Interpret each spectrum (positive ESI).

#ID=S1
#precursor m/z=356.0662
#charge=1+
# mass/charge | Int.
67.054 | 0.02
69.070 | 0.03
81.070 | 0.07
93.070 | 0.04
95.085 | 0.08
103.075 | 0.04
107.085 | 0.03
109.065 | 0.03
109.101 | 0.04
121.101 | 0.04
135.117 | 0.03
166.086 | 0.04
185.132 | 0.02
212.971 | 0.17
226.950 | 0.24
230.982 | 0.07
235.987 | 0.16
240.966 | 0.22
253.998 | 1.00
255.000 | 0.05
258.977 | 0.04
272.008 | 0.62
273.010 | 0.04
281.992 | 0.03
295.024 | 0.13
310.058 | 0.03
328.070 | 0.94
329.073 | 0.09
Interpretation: Losses from the precursor: CO to 328.070. Low-mass fragments fit 95.085 C7H11+, 81.070 C6H9+. No formula scored well. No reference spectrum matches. Retention time: 359 s.

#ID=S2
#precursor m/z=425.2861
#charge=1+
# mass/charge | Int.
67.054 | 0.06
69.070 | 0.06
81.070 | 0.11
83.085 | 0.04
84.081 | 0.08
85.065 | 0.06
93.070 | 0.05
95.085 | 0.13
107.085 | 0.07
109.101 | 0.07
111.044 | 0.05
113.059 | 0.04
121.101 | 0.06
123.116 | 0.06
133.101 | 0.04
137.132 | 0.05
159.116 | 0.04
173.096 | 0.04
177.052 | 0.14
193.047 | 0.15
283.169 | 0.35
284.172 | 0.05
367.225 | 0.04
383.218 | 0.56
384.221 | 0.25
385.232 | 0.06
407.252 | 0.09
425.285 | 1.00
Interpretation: Low-mass fragments fit 109.101 C8H13+, 107.085 C8H11+, 95.085 C7H11+, 85.065 C5H9O+, 84.081 C5H10N+, 81.070 C6H9+, 69.070 C5H9+, 67.054 C5H7+. No formula scored well. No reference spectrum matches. Retention time: 360 s.

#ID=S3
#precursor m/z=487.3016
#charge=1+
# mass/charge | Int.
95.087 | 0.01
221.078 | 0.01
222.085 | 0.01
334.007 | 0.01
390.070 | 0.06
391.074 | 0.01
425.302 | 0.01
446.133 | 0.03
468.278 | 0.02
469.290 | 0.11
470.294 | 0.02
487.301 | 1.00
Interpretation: Losses from the precursor: H2O to 469.290. C27H44NaO6+; most likely C27H44O6 as [M+Na]+. No structure assigned. Retention time: 361 s.

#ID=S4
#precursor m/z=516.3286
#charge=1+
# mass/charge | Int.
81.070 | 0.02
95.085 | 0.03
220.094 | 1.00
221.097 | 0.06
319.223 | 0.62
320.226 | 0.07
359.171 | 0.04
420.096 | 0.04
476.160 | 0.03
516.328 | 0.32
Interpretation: C28H47NNaO6+; most likely C28H47NO6 as [M+Na]+. No structure assigned. Confidence 0.81. Retention time: 361 s.

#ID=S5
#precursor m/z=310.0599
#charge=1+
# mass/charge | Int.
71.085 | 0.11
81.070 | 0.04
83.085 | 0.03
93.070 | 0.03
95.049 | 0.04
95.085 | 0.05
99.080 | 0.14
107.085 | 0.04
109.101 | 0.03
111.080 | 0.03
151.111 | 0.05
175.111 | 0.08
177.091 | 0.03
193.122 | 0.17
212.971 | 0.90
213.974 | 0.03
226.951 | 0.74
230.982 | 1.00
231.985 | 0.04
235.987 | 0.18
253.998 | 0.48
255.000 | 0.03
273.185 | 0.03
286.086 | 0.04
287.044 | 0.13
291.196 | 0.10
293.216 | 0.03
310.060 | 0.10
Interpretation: Likely inorganic or metal-containing ion. Confidence 0.80. Retention time: 362 s.

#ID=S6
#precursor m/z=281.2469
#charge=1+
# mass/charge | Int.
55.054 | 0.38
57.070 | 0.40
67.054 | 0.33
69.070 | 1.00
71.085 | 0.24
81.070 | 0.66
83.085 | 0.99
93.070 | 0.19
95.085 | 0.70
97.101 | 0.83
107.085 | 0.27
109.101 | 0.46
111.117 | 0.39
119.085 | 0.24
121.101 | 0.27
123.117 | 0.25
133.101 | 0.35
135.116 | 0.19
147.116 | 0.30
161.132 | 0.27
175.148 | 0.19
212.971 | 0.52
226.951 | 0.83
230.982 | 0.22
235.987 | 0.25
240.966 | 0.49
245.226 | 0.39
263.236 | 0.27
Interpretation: Losses from the precursor: H2O to 263.236, 2 H2O to 245.226. Main product ions: 97.101 C7H13+, 83.085 C6H11+, 69.070 C5H9+. A weak lead: FA 18:1;O, C18H34O3, [M+H-H2O]+. Confidence 0.52. Retention time: 363 s.

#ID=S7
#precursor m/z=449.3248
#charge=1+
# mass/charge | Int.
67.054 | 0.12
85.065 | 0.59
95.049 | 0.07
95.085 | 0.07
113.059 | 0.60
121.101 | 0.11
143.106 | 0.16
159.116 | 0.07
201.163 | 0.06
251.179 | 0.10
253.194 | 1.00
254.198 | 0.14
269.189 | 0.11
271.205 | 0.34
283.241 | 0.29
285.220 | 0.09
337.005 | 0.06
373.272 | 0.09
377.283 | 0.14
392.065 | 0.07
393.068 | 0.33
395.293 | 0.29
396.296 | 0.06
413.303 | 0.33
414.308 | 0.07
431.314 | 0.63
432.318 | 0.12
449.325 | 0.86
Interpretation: Losses from the precursor: H2O to 431.314, 2 H2O to 413.303, 3 H2O to 395.293. Peaks explained: 431.314 C27H43O4+, 413.303 C27H41O3+, 283.241 C21H31+, 271.205 C19H27O+, 113.059 C6H9O2+, 85.065 C5H9O+. Ion formula probably C27H45O5+. Confidence 0.59. Retention time: 364 s.

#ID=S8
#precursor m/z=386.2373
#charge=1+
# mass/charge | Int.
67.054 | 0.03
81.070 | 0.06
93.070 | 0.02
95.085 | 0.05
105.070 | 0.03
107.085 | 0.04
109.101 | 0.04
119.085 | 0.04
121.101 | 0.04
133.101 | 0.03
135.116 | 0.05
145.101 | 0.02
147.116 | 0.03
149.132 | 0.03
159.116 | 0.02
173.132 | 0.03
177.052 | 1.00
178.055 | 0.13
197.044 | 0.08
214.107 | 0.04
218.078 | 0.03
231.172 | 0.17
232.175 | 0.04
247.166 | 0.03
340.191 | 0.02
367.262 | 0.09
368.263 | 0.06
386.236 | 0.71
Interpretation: Low-mass fragments fit 95.085 C7H11+, 81.070 C6H9+. No formula scored well. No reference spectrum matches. Retention time: 365 s.

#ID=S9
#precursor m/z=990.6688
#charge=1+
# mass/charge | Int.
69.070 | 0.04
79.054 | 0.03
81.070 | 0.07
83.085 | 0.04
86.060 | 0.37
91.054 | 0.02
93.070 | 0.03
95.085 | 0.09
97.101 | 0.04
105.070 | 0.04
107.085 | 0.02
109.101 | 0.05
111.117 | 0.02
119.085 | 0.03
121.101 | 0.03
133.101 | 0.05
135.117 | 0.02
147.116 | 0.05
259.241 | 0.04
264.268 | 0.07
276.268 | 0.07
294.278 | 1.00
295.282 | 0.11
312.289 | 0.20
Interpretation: Low-mass fragments fit 95.085 C7H11+, 86.060 C4H8NO+, 81.070 C6H9+. No formula scored well. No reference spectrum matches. Retention time: 366 s.

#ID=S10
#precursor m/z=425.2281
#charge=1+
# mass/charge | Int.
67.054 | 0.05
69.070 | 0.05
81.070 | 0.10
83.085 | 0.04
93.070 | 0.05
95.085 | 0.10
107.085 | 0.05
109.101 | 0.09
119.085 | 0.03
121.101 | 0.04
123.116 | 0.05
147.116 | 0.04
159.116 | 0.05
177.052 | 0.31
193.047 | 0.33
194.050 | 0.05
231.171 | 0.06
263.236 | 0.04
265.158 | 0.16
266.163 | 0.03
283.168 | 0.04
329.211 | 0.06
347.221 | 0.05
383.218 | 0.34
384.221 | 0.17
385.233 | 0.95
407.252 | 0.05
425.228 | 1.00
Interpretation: Losses from the precursor: C2H2O to 383.218. Ion formula probably C24H34NaO5+. Confidence 0.59. Retention time: 367 s.

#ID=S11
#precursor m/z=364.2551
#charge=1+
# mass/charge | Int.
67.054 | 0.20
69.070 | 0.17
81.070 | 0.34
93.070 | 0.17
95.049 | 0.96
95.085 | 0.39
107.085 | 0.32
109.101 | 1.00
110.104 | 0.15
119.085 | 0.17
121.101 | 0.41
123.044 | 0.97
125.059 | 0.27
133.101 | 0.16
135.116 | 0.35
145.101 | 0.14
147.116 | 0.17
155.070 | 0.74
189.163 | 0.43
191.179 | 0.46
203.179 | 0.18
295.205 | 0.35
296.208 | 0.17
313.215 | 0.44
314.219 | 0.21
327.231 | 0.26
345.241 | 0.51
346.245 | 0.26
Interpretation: Losses from the precursor: H2O to 346.245. C22H35O4+; most likely C22H34O4 as [M+H]+. No structure assigned. The selected precursor is its M+1 isotope peak. Confidence 0.88. Retention time: 367 s.

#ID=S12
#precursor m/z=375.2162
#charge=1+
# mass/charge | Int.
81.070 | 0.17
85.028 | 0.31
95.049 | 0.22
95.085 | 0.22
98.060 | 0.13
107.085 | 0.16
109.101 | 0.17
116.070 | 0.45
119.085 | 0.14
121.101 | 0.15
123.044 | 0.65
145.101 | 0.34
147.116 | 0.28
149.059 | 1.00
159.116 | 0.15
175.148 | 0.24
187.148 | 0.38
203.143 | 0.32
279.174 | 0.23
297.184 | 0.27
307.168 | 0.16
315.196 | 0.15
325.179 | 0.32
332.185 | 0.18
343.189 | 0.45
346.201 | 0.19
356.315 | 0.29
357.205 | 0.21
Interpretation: Losses from the precursor: H2O to 357.205, CH4O to 343.189, C2H4O2 to 315.196. Low-mass fragments fit 147.116 C11H15+, 145.101 C11H13+, 123.044 C7H7O2+, 116.070 C5H10NO2+, 95.085 C7H11+, 95.049 C6H7O+, 85.028 C4H5O2+, 81.070 C6H9+. No formula scored well. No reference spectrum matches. Retention time: 368 s.

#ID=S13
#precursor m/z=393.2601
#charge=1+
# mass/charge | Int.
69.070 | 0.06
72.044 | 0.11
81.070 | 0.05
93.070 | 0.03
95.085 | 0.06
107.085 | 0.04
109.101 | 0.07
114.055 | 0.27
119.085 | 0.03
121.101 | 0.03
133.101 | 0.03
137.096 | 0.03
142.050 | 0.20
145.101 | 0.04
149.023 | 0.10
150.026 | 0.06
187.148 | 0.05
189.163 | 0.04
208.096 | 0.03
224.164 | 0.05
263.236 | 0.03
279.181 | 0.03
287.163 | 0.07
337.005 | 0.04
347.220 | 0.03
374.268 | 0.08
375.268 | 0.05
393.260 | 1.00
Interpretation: Ion formula probably C21H38NaO5+. A better scan would help confirm this. Retention time: 368 s.

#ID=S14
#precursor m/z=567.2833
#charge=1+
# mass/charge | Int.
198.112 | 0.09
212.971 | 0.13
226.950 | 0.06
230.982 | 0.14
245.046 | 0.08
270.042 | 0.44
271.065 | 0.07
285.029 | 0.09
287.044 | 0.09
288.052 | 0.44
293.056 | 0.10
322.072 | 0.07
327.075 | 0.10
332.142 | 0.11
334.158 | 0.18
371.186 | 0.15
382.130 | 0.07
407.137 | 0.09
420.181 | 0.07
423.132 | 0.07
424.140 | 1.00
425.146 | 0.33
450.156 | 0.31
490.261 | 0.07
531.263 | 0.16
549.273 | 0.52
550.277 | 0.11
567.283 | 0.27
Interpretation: Losses from the precursor: H2O to 549.273, 2 H2O to 531.263. Tentative formulas, best first: C27H43N4O7S+ 0.25. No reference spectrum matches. Retention time: 370 s.

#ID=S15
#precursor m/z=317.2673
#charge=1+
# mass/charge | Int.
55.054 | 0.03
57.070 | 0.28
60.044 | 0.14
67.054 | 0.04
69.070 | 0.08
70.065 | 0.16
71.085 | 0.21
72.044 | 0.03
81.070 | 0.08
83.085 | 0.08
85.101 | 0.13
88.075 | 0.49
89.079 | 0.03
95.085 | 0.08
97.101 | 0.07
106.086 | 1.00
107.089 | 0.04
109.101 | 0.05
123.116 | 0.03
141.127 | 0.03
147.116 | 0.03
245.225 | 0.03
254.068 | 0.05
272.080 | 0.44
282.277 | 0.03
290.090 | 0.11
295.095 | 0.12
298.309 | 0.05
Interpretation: Low-mass fragments fit 106.086 C4H12NO2+, 88.075 C4H10NO+, 85.101 C6H13+, 71.085 C5H11+, 70.065 C4H8N+, 69.070 C5H9+, 60.044 C2H6NO+, 57.070 C4H9+. No formula scored well. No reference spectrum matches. Retention time: 372 s.

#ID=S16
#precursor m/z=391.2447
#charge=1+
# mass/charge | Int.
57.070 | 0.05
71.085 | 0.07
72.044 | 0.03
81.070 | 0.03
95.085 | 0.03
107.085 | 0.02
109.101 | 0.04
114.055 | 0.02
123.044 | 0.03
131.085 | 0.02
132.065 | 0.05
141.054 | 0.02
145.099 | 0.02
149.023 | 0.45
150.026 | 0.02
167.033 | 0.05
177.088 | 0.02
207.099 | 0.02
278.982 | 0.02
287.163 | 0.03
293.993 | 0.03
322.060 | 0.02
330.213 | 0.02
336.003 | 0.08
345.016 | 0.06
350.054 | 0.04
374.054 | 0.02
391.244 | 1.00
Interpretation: Main product ions: 167.033 C8H7O4+, 149.023 C8H5O3+, 109.101 C8H13+, 95.085 C7H11+, 71.085 C5H11+, 57.070 C4H9+. Ion formula probably C21H36NaO5+. Confidence 0.57. Retention time: 372 s.

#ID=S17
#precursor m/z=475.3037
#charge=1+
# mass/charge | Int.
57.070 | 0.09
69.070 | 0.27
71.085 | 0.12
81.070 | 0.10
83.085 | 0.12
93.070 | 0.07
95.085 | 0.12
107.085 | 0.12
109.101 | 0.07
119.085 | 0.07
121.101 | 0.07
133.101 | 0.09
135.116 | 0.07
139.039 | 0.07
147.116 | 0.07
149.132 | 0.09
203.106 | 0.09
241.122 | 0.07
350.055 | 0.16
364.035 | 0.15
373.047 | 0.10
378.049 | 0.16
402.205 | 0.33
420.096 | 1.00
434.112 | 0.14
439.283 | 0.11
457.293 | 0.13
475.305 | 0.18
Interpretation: Losses from the precursor: H2O to 457.293, 2 H2O to 439.283. Assigned ions: 457.293 C28H41O5+, 107.085 C8H11+, 95.085 C7H11+, 83.085 C6H11+, 71.085 C5H11+, 69.070 C5H9+. The ion is C28H43O6+. Retention time: 373 s.

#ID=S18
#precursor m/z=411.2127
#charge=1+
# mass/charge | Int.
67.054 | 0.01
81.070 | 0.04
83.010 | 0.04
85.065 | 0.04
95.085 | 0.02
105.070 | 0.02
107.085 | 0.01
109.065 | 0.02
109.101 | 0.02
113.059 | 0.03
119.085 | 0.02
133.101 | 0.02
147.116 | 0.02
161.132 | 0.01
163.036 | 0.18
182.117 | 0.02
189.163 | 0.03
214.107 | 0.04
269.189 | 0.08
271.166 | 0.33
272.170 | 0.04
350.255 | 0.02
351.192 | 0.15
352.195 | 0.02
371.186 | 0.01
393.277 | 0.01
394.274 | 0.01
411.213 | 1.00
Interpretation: Losses from the precursor: C2H4O2 to 351.192. C23H32NaO5+; most likely C23H32O5 as [M+Na]+. No structure assigned. Confidence 0.90. Retention time: 374 s.
Possible structures for C23H32O5 [M+Na]+ (probability): 11% Tricycloalternarene b, CC(=O)OCC(C)=CCCC(C)C1=CCC2(C)OC3=C(CC12)C(=O)C(O)CC3 | 89% none of these

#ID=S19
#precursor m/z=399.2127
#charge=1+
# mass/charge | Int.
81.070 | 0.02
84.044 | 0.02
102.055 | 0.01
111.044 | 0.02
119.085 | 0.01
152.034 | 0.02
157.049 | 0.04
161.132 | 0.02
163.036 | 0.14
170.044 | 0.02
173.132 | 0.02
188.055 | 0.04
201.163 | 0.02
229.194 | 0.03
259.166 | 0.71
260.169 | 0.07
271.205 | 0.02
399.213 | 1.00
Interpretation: C22H32NaO5+; most likely C22H32O5 as [M+Na]+. No structure assigned. Confidence 0.81. Retention time: 374 s.

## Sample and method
Source: Alternaria
MS platform: Q Exactive
This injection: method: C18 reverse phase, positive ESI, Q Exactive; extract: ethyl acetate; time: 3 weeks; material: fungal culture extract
Data set: Chemical and Genetic Fungal Diversity
Keywords: LCMS, ALTERNARIA
